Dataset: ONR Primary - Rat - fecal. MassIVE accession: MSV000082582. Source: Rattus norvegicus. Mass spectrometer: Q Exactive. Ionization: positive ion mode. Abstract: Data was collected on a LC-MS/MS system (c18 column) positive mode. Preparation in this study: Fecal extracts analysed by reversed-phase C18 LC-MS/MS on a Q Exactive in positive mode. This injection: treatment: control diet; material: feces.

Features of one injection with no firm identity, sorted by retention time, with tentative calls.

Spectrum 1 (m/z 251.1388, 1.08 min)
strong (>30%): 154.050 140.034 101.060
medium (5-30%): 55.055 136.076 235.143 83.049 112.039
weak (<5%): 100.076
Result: Tentative composition C13H19N2O3+. (p = 0.53).
Peak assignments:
  55.055 C4H7+
  83.049 C5H7O+
  100.076 C5H10NO+
  101.060 C5H9O2+
  112.039 C5H6NO2+
  136.076 C8H10NO+
  140.034 C6H6NO3+
  154.050 C7H8NO3+ loss of C6H11N

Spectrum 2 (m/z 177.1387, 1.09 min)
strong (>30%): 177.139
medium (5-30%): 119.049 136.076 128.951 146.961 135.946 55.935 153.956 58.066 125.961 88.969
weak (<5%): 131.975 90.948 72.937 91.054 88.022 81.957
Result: Tentative composition C11H17N2+. This ion alone may not settle the call. Some main peaks are unassigned, so the spectrum may be mixed.

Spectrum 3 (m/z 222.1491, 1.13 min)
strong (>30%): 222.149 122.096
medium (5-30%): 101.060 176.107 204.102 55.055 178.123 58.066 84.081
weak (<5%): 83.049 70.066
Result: Tentative composition C13H20NO2+. (p = 0.61).
Peak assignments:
  55.055 C4H7+
  58.066 C3H8N+
  70.066 C4H8N+
  83.049 C5H7O+
  84.081 C5H10N+
  101.060 C5H9O2+
  122.096 C8H12N+
  176.107 C11H14NO+ loss of C2H6O
  178.123 C11H16NO+ loss of C2H4O
  222.149 C13H20NO2+ (precursor)

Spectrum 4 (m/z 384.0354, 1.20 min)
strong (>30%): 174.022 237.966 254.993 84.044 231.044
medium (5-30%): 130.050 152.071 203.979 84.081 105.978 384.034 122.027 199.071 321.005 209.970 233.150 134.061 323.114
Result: Tentative composition C11H18N3O6S3+. (p = 0.69).
Ranked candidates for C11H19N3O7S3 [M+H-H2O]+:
  NC(CCC(=O)NC(CSSSCC(N)C(=O)O)C(=O)O)C(=O)O (in silico) (0.09)
  NC(CSSSCC(N)C(=O)NC(CCC(=O)O)C(=O)O)C(=O)O (in silico) (0.08)
  other (0.83)
Peak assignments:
  84.044 C4H6NO+
  84.081 C5H10N+
  122.027 C3H8NO2S+
  130.050 C5H8NO3+
  134.061 C8H8NO+
  152.071 C8H10NO2+
  174.022 C6H8NO3S+
  199.071 C8H11N2O4+
  203.979 C6H6NO3S2+
  231.044 C8H11N2O4S+
  237.966 C6H8NO3S3+
  254.993 C6H11N2O3S3+
  321.005 C10H13N2O4S3+ loss of CH5NO2
  384.034 C11H18N3O6S3+ (precursor)

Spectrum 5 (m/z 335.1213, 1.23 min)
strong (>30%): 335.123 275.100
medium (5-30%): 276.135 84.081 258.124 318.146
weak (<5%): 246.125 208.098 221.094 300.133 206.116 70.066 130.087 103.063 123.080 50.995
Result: Mass differences fit C2H4O2 to 275.100. Fragments with one fitting formula: 130.087 C6H12NO2+, 84.081 C5H10N+, 70.066 C4H8N+. Often a marker: 84.081 (lysine or pipecolate immonium); isomers are possible.

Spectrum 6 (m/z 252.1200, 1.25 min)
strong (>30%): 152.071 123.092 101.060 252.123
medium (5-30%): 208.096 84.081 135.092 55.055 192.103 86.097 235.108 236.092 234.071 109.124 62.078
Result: Fragments with one fitting formula: 101.060 C5H9O2+, 86.097 C5H12N+, 84.081 C5H10N+, 55.055 C4H7+.

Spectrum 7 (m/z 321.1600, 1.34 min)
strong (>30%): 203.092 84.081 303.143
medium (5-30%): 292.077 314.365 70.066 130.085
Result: Fragments with one fitting formula: 84.081 C5H10N+, 70.066 C4H8N+. Often a marker: 84.081 (lysine or pipecolate immonium), 70.066 (proline immonium); isomers are possible.

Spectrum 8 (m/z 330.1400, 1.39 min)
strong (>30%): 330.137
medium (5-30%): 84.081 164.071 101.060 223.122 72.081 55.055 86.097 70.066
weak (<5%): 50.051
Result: Fragments with one fitting formula: 86.097 C5H12N+, 84.081 C5H10N+, 72.081 C4H10N+, 70.066 C4H8N+, 55.055 C4H7+. Often a marker: 86.097 (leucine or isoleucine immonium), 84.081 (lysine or pipecolate immonium), 70.066 (proline immonium); isomers are possible. Tentative formulas, best first: C11H24NO10+ 0.45.

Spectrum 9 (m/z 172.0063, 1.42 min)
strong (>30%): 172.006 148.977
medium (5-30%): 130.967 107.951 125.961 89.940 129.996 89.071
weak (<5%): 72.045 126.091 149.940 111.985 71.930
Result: Tentative composition C6H6NO3S+. This spectrum alone may not be enough to confirm it.

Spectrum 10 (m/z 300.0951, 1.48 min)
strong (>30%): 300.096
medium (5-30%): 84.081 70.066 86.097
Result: Ion C13H15N3NaO4+, likely [M+Na]+ of C13H15N3O4; structure open. This ion alone may not settle the call. (p = 0.81).
Peak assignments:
  70.066 C4H8N+
  84.081 C5H10N+
  86.097 C5H12N+
  300.096 C13H15N3NaO4+ (precursor)

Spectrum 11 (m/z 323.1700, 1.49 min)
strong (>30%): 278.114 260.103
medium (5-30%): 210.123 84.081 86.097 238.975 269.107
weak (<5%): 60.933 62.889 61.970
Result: Mass differences fit C2H7N to 278.114. Fragments with one fitting formula: 86.097 C5H12N+, 84.081 C5H10N+.

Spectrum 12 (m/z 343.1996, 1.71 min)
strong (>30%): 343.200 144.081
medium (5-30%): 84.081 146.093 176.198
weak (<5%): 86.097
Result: Fragments with one fitting formula: 144.081 C10H10N+, 86.097 C5H12N+, 84.081 C5H10N+. Often a marker: 86.097 (leucine or isoleucine immonium), 84.081 (lysine or pipecolate immonium); isomers are possible. Tentative formulas, best first: C20H27N2O3+ 0.09.

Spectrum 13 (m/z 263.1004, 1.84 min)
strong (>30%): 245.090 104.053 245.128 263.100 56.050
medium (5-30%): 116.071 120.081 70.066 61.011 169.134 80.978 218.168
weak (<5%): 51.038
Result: Mass differences fit H2O to 245.090. Fragments with one fitting formula: 120.081 C8H10N+, 116.071 C5H10NO2+, 70.066 C4H8N+, 56.050 C3H6N+. Often a marker: 120.081 (phenylalanine immonium); isomers are possible.

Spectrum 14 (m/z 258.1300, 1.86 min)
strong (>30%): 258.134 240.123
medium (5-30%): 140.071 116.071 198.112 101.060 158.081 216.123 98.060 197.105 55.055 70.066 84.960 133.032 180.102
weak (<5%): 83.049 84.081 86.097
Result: Fragments with one fitting formula: 116.071 C5H10NO2+, 86.097 C5H12N+, 84.081 C5H10N+, 70.066 C4H8N+, 55.055 C4H7+.

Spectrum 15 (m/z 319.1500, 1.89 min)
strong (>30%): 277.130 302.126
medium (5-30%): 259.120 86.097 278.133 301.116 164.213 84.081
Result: Tentative composition C14H19N6O3+. (p = 0.77).
Peak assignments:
  84.081 C5H10N+
  86.097 C5H12N+
  259.120 C13H15N4O2+ loss of CH4N2O
  277.130 C13H17N4O3+ loss of CH2N2
  302.126 C14H16N5O3+ loss of NH3

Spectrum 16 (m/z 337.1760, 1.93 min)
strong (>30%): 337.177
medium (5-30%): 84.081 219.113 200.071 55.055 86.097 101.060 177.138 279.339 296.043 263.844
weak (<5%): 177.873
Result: Fragments with one fitting formula: 101.060 C5H9O2+, 86.097 C5H12N+, 84.081 C5H10N+, 55.055 C4H7+. Often a marker: 86.097 (leucine or isoleucine immonium), 84.081 (lysine or pipecolate immonium); isomers are possible. Tentative formulas, best first: C17H25N2O5+ 0.26.

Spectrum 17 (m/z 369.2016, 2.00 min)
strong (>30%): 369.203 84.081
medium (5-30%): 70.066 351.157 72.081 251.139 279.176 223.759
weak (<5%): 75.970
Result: Fragments with one fitting formula: 84.081 C5H10N+, 72.081 C4H10N+, 70.066 C4H8N+. Often a marker: 84.081 (lysine or pipecolate immonium), 70.066 (proline immonium); isomers are possible.

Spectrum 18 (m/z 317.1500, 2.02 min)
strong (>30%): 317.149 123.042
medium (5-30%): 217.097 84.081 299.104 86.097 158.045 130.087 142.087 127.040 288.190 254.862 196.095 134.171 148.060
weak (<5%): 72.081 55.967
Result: Fragments with one fitting formula: 130.087 C6H12NO2+, 127.040 C6H7O3+, 86.097 C5H12N+, 84.081 C5H10N+, 72.081 C4H10N+. Often a marker: 86.097 (leucine or isoleucine immonium), 84.081 (lysine or pipecolate immonium); isomers are possible.

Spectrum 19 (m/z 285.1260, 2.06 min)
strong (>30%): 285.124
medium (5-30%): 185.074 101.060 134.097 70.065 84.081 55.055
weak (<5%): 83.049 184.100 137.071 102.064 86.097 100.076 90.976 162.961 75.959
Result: Tentative formulas, best first: C13H21N2O3S+ 0.60. The first would be C13H20N2O3S as [M+H]+. If C13H21N2O3S+: assigned ions: 185.074 C8H13N2OS+, 137.071 C7H9N2O+, 134.097 C9H12N+, 101.060 C5H9O2+, 100.076 C5H10NO+, 86.097 C5H12N+, 84.081 C5H10N+, 83.049 C5H7O+, 70.065 C4H8N+, 55.055 C4H7+.

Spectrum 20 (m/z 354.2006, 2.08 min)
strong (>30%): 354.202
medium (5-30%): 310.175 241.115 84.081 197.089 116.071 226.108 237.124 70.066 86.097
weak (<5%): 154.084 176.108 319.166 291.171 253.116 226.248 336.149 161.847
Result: Ion C15H29N3NaO5+, likely [M+Na]+ of C15H29N3O5; structure open. This scan alone may not settle the call. (p = 0.89).
Peak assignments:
  70.066 C4H8N+
  84.081 C5H10N+
  86.097 C5H12N+
  116.071 C5H10NO2+
  154.084 C6H13NNaO2+
  176.108 C11H14NO+
  197.089 C7H14N2NaO3+
  226.108 C11H16NO4+
  237.124 C12H17N2O3+
  241.115 C9H18N2NaO4+
  253.116 C10H18N2NaO4+
  354.202 C15H29N3NaO5+ (precursor)

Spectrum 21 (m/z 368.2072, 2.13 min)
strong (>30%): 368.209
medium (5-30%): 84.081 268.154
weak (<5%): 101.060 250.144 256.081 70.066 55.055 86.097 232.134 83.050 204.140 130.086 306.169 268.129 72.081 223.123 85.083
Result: Tentative formulas, best first: C19H30NO6+ 0.81. If C19H30NO6+: main product ions: 306.169 C17H24NO4+, 268.154 C14H22NO4+, 256.081 C11H14NO6+, 250.144 C14H20NO3+, 232.134 C14H18NO2+, 204.140 C13H18NO+, 101.060 C5H9O2+, 83.050 C5H7O+, 55.055 C4H7+.

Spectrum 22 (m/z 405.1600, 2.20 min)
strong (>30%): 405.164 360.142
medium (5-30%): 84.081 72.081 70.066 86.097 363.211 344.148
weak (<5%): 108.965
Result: Fragments with one fitting formula: 86.097 C5H12N+, 84.081 C5H10N+, 72.081 C4H10N+, 70.066 C4H8N+. Often a marker: 84.081 (lysine or pipecolate immonium); isomers are possible.

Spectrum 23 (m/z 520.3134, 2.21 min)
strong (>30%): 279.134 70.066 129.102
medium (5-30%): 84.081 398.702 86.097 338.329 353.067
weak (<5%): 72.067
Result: Ion C26H42N5O6+, likely [M+H]+ of C26H41N5O6; structure open. (p = 0.73).
Ranked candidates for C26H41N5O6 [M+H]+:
  CCC(C)C(NC(=O)C(N)CCCCN)C(=O)N1CCCC1C(=O)NC(Cc1ccc(O)cc1)C(=O)O (in silico) (0.11)
  CCC(C)C(N)C(=O)NC(CCCCN)C(=O)N1CCCC1C(=O)NC(Cc1ccc(O)cc1)C(=O)O (in silico) (0.03)
  other (0.86)
Peak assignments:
  70.066 C4H8N+
  84.081 C5H10N+
  86.097 C5H12N+
  129.102 C6H13N2O+
  279.134 C14H19N2O4+

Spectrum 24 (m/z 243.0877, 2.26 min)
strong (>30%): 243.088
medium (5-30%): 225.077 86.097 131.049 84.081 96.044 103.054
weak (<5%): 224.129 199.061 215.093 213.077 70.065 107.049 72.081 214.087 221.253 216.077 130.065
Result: Tentative composition C12H11N4O2+. (p = 0.51).
Peak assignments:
  96.044 C5H6NO+
  103.054 C8H7+
  107.049 C7H7O+
  130.065 C9H8N+
  131.049 C9H7O+
  199.061 C10H7N4O+ loss of C2H4O
  213.077 C11H9N4O+ loss of CH2O
  215.093 C11H11N4O+ loss of CO
  216.077 C11H10N3O2+ loss of HCN
  225.077 C12H9N4O+ loss of H2O
  243.088 C12H11N4O2+ (precursor)

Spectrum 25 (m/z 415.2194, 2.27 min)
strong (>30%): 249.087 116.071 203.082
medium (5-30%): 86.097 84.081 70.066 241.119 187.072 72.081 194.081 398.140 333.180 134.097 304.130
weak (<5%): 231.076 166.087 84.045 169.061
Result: Fragments with one fitting formula: 134.097 C9H12N+, 116.071 C5H10NO2+, 86.097 C5H12N+, 84.081 C5H10N+, 72.081 C4H10N+, 70.066 C4H8N+. Often a marker: 86.097 (leucine or isoleucine immonium), 84.081 (lysine or pipecolate immonium), 70.066 (proline immonium); isomers are possible.
